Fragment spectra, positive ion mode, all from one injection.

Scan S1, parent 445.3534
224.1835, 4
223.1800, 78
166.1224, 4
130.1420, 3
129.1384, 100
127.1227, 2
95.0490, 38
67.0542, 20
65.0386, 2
The ion at 223.1800 would be the monomer if this is a proton-bound dimer. Small ions: 129.1384 C7H17N2+, 67.0542 C5H7+. Formula: undetermined. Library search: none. RT 2.1 min.

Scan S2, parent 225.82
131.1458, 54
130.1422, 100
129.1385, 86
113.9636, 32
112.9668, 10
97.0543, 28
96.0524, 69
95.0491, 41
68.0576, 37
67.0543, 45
Formula: undetermined. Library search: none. RT 2.1 min.

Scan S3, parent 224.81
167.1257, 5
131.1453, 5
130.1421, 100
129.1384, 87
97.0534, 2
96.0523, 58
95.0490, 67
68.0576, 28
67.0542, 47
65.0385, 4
Formula: undetermined. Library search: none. RT 2.1 min.

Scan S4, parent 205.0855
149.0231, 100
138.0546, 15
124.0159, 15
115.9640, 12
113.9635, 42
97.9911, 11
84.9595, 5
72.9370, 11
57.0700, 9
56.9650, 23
Small ions: 57.0700 C4H9+. Formula: undetermined. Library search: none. RT 2.1 min.

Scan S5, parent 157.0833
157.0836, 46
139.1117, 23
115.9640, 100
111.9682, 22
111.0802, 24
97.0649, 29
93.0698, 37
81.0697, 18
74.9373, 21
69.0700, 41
Formula: undetermined. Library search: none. RT 2.1 min.

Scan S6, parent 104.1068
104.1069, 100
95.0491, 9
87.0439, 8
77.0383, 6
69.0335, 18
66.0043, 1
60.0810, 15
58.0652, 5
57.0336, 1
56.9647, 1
Small ions: 60.0810 C3H10N+, 58.0652 C3H8N+. Formula: undetermined. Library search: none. RT 2.1 min.

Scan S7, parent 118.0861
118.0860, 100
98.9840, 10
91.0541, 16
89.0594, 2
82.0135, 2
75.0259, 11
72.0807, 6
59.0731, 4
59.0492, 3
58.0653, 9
Small ions: 89.0594 C4H9O2+, 72.0807 C4H10N+, 59.0492 C3H7O+, 58.0653 C3H8N+. Formula: undetermined. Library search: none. RT 2.1 min.

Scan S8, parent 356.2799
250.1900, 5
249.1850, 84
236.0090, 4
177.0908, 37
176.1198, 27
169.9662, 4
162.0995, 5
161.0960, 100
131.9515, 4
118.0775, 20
Formula: undetermined. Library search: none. RT 2.1 min.

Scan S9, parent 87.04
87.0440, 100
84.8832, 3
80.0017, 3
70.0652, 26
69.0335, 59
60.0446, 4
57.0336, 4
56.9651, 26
Formula: undetermined. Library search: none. RT 2.1 min.

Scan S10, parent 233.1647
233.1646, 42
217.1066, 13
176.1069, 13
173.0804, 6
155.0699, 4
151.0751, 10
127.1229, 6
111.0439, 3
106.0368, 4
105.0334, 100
Small ions: 127.1229 C7H15N2+. Formula: undetermined. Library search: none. RT 2.2 min.

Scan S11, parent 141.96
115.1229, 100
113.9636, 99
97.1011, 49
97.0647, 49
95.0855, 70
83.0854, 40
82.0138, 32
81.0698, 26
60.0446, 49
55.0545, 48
Formula: undetermined. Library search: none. RT 2.2 min.

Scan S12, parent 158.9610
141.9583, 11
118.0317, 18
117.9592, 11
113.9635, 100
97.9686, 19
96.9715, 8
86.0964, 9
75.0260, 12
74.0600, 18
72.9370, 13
Reads as inorganic or metal-containing ion. (p = 0.80). RT 2.2 min.

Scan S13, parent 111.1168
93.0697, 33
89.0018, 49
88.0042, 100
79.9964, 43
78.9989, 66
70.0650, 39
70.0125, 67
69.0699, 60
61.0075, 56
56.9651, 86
Small ions: 69.0699 C5H9+. Formula: undetermined. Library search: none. RT 2.2 min.

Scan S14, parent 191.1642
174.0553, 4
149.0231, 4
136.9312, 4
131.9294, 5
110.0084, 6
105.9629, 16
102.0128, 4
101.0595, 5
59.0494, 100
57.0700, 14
Small ions: 59.0494 C3H7O+, 57.0700 C4H9+. Formula: undetermined. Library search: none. RT 2.2 min.

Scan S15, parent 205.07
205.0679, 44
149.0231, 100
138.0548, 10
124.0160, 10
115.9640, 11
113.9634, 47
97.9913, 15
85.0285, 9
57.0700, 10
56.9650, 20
Reads as calcium adduct ion (CaC3H16N3O3Na+). (p = 0.54). RT 2.2 min.

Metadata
The study covers: Bacteria, Fungi
MS platform: Q Exactive Plus
This injection: material: surface swab extract (ethanol) of wetted wood coupon; extract: ethanol swab extract; method: reverse phase LC-MS/MS, Q Exactive Plus
Study: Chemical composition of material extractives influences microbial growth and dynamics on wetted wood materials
Tags: metabolomics, built environment, wood
